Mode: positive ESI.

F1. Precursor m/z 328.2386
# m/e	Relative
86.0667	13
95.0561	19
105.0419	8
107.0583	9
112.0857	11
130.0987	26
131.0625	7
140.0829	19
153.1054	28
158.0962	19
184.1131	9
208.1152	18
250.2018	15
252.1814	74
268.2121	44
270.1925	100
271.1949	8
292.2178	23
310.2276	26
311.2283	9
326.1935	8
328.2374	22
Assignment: Precursor loses H2O to 310.2276, 2 H2O to 292.2178. Fragments with one fitting formula: 158.0962 C11H12N+. RT 3.2 min.

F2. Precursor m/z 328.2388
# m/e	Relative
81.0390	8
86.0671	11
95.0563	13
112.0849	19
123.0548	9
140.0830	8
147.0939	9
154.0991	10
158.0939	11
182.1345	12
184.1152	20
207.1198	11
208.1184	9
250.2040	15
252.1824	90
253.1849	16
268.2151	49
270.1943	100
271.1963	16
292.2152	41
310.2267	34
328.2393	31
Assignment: Precursor loses H2O to 310.2267. Fragments with one fitting formula: 123.0548 C6H7N2O+. RT 3.2 min.

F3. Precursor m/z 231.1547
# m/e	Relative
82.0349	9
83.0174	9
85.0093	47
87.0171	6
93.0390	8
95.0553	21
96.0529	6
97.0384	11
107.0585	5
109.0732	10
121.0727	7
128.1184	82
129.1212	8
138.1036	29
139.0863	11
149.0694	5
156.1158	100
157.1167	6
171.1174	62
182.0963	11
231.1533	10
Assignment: Fragments with one fitting formula: 128.1184 C6H14N3+. RT 3.3 min.

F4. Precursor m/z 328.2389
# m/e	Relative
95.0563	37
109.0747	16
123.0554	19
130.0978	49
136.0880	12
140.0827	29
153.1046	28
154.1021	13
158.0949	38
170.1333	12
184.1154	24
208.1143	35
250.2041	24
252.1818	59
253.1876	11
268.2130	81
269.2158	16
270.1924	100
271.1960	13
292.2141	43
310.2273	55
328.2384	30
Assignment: Precursor loses H2O to 310.2273. Fragments with one fitting formula: 130.0978 C5H12N3O+, 123.0554 C6H7N2O+. RT 3.3 min.

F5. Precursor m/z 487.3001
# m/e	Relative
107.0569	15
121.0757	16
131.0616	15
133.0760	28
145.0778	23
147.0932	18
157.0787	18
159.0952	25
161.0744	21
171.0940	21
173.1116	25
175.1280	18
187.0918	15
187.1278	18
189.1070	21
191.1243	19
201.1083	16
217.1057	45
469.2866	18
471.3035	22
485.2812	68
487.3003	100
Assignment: Fragments with one fitting formula: 133.0760 C8H9N2+, 121.0757 C7H9N2+. RT 3.6 min.

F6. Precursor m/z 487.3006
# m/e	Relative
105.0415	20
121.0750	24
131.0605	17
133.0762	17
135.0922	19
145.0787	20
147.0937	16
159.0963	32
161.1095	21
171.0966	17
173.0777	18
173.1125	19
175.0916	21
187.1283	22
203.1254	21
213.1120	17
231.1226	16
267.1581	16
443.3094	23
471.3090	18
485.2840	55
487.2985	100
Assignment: Precursor loses CO2 to 443.3094. Fragments with one fitting formula: 133.0762 C8H9N2+, 131.0605 C8H7N2+. RT 3.6 min.

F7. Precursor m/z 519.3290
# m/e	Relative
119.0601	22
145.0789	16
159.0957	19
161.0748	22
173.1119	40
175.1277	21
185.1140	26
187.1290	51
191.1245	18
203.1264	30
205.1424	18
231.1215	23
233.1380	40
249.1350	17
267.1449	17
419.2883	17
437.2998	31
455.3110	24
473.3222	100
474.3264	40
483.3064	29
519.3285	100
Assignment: Precursor loses 2 H2O to 483.3064, CH2O2 to 473.3222, CH2O2 + H2O to 455.3110. Fragments with one fitting formula: 119.0601 C7H7N2+. RT 3.6 min.

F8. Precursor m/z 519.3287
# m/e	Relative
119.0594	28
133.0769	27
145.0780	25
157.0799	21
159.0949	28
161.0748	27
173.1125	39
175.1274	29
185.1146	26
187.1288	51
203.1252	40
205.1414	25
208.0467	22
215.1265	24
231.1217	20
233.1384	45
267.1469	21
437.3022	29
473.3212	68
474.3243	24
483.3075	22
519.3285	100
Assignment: Precursor loses 2 H2O to 483.3075, CH2O2 to 473.3212. RT 3.7 min.

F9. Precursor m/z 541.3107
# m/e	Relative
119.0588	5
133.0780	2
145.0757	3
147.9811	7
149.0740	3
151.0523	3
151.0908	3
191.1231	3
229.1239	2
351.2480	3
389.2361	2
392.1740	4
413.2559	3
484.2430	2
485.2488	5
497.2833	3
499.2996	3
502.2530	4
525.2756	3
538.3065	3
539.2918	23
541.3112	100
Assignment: Precursor loses C2H2O to 499.2996. Fragments with one fitting formula: 145.0757 C9H9N2+. RT 3.7 min.

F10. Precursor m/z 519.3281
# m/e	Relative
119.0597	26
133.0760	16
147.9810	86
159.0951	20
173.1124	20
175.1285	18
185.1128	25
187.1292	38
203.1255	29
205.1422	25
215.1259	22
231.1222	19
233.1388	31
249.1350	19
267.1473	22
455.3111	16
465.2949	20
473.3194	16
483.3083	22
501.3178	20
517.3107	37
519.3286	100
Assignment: Precursor loses 3 H2O to 465.2949, CH2O2 + H2O to 455.3111. Fragments with one fitting formula: 133.0760 C8H9N2+. RT 3.7 min.

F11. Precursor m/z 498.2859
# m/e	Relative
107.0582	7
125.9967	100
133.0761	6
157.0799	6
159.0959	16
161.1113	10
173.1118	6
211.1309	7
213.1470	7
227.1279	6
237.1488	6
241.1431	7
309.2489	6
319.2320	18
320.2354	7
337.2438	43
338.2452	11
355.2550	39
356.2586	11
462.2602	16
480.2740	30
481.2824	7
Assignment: Precursor loses H2O to 480.2740. Fragments with one fitting formula: 133.0761 C8H9N2+. RT 3.7 min.

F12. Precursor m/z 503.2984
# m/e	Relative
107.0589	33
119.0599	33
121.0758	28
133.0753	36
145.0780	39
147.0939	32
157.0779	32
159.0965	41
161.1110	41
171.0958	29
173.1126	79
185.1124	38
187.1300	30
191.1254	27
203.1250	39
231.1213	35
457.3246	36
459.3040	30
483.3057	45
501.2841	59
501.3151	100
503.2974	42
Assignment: Fragments with one fitting formula: 121.0758 C7H9N2+, 119.0599 C7H7N2+. RT 3.8 min.

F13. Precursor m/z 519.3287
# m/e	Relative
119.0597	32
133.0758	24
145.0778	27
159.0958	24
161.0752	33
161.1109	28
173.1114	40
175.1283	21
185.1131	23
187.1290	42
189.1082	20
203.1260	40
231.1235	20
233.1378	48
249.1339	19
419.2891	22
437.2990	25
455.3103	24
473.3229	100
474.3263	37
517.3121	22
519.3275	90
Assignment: Precursor loses CH2O2 to 473.3229. Fragments with one fitting formula: 133.0758 C8H9N2+. RT 3.8 min.

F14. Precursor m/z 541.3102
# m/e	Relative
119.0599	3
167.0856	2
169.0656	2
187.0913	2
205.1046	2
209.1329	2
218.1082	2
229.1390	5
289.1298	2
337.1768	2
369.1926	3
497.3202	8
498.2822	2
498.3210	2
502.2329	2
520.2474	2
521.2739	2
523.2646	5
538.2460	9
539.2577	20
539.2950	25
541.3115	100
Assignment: Precursor loses CO2 to 497.3202. Fragments with one fitting formula: 119.0599 C7H7N2+. RT 3.9 min.

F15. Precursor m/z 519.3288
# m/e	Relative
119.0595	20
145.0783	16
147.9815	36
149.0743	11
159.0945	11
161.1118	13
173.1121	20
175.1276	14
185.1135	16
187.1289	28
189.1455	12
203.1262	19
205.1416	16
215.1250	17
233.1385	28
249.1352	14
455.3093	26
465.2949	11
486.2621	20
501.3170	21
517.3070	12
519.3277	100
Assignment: Precursor loses H2O to 501.3170. RT 3.9 min.

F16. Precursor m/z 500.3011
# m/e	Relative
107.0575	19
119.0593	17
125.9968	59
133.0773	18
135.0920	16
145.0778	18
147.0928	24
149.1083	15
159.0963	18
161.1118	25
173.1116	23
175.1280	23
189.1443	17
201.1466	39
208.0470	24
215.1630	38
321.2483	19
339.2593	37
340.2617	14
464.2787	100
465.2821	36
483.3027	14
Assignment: Precursor loses 2 H2O to 464.2787. Fragments with one fitting formula: 135.0920 C8H11N2+. RT 3.9 min.

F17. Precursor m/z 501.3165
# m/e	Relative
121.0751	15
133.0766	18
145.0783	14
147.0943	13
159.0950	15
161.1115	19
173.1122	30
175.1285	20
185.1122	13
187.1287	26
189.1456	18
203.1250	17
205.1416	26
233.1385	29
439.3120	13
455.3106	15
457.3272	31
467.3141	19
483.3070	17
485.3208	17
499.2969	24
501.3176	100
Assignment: Precursor loses CH2O2 to 455.3106. RT 4.0 min.

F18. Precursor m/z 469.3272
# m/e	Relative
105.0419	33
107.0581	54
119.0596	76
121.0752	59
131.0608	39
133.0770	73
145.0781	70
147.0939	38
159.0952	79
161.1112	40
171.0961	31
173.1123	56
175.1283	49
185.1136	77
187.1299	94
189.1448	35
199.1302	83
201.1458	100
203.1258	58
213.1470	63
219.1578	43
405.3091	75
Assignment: Precursor loses CH2O2 + H2O to 405.3091. Fragments with one fitting formula: 131.0608 C8H7N2+. RT 4.0 min.

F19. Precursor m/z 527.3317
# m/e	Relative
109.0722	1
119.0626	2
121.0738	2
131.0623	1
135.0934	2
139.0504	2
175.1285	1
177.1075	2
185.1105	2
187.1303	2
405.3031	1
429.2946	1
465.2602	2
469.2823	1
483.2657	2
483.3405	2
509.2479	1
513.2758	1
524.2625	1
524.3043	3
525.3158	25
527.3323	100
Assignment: Fragments with one fitting formula: 139.0504 C6H7N2O2+. RT 4.0 min.

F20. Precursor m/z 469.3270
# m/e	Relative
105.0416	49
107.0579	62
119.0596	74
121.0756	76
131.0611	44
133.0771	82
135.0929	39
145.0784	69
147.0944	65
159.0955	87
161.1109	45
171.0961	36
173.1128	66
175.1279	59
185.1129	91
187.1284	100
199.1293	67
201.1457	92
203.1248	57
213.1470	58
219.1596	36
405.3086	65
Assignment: Fragments with one fitting formula: 121.0756 C7H9N2+. RT 4.0 min.

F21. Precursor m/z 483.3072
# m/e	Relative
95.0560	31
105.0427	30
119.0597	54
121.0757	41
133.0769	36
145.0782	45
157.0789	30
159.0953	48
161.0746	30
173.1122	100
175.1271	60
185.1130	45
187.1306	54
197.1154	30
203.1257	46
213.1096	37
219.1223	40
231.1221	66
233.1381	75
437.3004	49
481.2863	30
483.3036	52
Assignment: Precursor loses CH2O2 to 437.3004. Fragments with one fitting formula: 121.0757 C7H9N2+. RT 4.0 min.

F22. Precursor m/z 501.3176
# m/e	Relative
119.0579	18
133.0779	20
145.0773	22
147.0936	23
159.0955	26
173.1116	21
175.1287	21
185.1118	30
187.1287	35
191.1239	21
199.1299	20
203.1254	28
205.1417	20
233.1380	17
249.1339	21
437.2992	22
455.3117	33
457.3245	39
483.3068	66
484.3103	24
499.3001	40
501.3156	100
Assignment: Precursor loses H2O to 483.3068, CH2O2 to 455.3117. RT 4.0 min.

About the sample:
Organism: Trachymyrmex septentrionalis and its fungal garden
Mass spectrometer: impact HD
Latitude and longitude as deposited: 39.71 N, 74.56 W
Material: fungus garden
Extract: dichloromethane:methanol 2:1
Title: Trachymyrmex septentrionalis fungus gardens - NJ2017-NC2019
